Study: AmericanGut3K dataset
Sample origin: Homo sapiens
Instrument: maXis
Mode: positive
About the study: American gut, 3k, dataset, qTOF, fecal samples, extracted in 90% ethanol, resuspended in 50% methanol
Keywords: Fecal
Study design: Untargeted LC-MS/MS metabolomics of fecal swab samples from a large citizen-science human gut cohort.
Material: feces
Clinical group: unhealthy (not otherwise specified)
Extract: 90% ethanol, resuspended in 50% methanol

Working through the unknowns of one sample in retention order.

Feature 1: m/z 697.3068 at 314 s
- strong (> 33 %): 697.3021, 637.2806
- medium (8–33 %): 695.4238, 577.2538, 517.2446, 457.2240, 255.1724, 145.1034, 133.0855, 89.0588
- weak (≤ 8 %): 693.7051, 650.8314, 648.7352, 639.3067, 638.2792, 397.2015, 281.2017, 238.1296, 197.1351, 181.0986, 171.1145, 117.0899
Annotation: Neutral losses: C6H12O6 to 517.2446. Tentative composition C32H50NaO15+. A better scan would help confirm this.

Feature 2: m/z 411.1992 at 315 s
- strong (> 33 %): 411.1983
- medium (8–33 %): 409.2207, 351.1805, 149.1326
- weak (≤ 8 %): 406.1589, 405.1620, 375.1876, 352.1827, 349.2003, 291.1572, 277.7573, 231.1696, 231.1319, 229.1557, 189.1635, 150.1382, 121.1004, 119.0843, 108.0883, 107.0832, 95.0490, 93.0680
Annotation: Main product ions: 351.1805 C19H27O6+, 149.1326 C11H17+, 121.1004 C9H13+, 119.0843 C9H11+. Ion C19H32NaO8+, likely [M+Na]+ of C19H32O8; structure open. Likely class: Carboxylic acids and derivatives.

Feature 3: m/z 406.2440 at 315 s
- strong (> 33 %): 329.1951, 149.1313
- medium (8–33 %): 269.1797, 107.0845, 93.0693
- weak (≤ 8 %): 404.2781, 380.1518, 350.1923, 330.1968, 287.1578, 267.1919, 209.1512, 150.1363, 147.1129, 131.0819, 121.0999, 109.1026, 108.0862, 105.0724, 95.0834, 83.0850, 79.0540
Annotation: Tentative composition C19H36NO8+. A better scan would help confirm this.

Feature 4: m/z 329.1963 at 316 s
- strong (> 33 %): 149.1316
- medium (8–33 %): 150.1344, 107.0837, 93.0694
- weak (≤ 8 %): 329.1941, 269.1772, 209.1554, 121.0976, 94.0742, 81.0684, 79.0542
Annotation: Neutral losses: C6H12O6 to 149.1316. Ion C17H29O6+, likely [M+H]+ of C17H28O6; structure open. A better scan would help confirm this.

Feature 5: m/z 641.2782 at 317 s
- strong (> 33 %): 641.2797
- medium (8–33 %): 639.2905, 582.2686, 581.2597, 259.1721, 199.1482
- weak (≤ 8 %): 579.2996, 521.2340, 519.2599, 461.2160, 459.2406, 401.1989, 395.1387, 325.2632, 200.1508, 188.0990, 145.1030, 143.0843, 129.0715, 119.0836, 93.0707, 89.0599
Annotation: Neutral losses: C6H12O6 to 461.2160. Low-mass fragments fit 143.0843 C11H11+, 89.0599 C4H9O2+.

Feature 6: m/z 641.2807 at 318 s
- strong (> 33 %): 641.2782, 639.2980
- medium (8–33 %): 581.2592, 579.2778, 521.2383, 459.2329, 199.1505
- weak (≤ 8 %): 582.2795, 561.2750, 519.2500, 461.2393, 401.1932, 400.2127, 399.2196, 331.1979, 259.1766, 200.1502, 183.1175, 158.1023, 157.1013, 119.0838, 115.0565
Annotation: Neutral losses: C2H4O2 to 581.2592. Low-mass fragments fit 157.1013 C12H13+.

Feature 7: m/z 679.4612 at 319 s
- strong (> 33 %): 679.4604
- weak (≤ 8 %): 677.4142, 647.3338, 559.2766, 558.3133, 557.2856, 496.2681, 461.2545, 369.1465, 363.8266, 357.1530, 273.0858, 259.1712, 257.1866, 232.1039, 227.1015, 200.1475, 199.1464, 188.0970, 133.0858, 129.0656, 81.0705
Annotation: Tentative composition C33H68NaO12+. This ion alone may not settle the call.

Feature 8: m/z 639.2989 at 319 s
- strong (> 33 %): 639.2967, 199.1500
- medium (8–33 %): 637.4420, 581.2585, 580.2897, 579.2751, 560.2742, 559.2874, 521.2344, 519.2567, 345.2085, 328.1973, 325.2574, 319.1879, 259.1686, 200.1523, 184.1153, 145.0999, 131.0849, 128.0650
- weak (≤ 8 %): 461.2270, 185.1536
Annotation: Neutral losses: C2H4O2 to 579.2751. Tentative composition C30H48NaO13+. A better scan would help confirm this.

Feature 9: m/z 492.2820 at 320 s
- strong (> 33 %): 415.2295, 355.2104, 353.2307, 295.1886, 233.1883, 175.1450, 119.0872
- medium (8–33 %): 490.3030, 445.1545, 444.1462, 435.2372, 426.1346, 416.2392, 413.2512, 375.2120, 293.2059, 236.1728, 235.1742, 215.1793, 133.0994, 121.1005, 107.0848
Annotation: The ion is C23H42NO10+. A better scan would help confirm this.

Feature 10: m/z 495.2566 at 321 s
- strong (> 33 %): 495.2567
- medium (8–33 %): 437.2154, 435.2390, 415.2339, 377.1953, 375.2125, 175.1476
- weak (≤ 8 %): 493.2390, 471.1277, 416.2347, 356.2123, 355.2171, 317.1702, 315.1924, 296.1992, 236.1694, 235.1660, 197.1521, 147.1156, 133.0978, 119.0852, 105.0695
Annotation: Neutral losses: C6H12O6 to 315.1924. Tentative composition C24H40NaO9+. A better scan would help confirm this.

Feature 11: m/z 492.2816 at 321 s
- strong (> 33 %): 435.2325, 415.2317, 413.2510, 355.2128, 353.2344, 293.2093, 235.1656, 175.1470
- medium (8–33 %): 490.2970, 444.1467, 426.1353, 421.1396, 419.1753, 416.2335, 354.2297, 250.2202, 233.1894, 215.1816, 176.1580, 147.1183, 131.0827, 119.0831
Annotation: Tentative composition C23H42NO10+. A better scan would help confirm this.

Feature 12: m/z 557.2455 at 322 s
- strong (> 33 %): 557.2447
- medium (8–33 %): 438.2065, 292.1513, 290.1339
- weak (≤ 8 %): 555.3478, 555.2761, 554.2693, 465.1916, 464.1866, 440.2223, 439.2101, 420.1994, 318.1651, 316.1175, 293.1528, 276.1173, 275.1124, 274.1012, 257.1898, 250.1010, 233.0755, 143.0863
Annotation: Fragments: 290.1339 C20H17FN+, 250.1010 C17H13FN+. Ion C33H34FN2O5+, likely [M+H]+ of C33H33FN2O5; structure open.
Ranked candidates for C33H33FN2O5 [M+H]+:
CC(C)c1c(C(=O)Nc2ccccc2)c(-c2ccccc2)c(-c2ccc(F)cc2)n1CCC(O)CC(=O)CC(=O)O: 30%
something else: 70%

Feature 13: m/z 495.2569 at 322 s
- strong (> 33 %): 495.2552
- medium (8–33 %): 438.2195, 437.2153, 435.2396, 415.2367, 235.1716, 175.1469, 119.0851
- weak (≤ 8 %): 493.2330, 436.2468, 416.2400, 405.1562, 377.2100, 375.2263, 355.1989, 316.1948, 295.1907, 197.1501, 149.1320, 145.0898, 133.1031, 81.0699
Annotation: Tentative composition C24H40NaO9+. A better scan would help confirm this.

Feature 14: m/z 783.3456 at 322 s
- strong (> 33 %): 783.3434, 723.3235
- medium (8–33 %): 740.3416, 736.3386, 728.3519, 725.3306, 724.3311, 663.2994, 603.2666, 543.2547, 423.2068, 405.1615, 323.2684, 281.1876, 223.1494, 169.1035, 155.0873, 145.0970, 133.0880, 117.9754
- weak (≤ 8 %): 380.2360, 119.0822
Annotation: Neutral losses: C2H4O2 to 723.3235. Tentative composition C36H56NaO17+. A better scan would help confirm this.

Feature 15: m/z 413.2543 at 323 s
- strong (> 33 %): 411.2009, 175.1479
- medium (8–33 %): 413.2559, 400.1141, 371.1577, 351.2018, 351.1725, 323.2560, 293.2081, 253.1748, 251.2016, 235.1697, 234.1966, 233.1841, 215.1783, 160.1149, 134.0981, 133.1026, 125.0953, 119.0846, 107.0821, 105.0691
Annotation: Neutral losses: C6H10O5 to 251.2016. Tentative composition C22H37O7+. A better scan would help confirm this.

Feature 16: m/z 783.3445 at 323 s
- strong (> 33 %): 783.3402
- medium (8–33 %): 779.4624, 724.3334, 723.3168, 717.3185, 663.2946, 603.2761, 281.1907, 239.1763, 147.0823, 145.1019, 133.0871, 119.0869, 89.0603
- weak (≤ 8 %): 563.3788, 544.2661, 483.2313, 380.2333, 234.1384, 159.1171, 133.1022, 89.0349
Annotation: Tentative composition C36H56NaO17+. A better scan would help confirm this.

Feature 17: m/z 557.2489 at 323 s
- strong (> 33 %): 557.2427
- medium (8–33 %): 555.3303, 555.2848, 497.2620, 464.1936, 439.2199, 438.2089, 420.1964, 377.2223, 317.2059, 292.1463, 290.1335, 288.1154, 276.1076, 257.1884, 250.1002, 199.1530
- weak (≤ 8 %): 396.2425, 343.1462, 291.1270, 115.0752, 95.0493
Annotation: Low-mass fragments fit 95.0493 C6H7O+.

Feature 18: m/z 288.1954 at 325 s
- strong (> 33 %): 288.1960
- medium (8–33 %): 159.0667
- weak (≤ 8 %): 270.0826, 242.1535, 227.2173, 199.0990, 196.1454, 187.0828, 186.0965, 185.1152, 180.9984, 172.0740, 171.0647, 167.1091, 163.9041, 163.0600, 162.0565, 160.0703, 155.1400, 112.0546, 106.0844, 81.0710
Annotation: Neutral losses: C2H6O to 242.1535. The ion is C18H26NO2+.

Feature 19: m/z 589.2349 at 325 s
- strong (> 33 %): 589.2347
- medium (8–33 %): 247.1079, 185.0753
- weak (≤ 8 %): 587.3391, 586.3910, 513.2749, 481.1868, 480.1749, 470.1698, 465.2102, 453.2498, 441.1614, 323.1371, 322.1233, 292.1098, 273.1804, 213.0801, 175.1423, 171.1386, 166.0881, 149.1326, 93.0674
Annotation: Low-mass fragments fit 149.1326 C11H17+.

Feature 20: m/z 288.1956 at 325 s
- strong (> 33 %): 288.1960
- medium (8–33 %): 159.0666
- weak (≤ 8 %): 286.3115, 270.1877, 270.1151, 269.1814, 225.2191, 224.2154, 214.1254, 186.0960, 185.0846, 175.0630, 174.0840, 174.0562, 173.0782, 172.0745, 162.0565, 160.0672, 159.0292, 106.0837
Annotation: The ion is C18H26NO2+. A better scan would help confirm this.

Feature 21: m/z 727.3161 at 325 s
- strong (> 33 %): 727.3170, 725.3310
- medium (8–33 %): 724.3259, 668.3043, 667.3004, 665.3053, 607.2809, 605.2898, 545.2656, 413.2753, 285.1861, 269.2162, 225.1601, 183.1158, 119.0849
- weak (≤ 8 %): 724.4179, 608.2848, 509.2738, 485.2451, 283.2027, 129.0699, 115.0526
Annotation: Tentative composition C33H52NaO16+. This ion alone may not settle the call.

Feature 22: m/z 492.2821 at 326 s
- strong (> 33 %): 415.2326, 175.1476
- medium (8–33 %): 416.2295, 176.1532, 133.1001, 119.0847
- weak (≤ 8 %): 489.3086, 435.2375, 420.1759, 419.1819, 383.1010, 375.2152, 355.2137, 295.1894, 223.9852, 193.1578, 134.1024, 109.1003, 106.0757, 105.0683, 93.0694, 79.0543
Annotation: Peaks explained: 415.2326 C21H35O8+, 175.1476 C13H19+, 133.1001 C10H13+, 119.0847 C9H11+. Ion C23H42NO10+, likely [M+NH4]+ of C23H38O10; structure open.
Ranked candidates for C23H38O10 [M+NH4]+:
(4,6,7,9-tetraacetyloxy-5-propyldecan-2-yl) acetate, CCCC(C(CC(C)OC(C)=O)OC(C)=O)C(OC(C)=O)C(CC(C)OC(C)=O)OC(C)=O: 9%
CCCC(CC(CC(CC(CC(C)OC(C)=O)OC(C)=O)OC(C)=O)OC(C)=O)OC(C)=O (in silico): 5%
something else: 86%
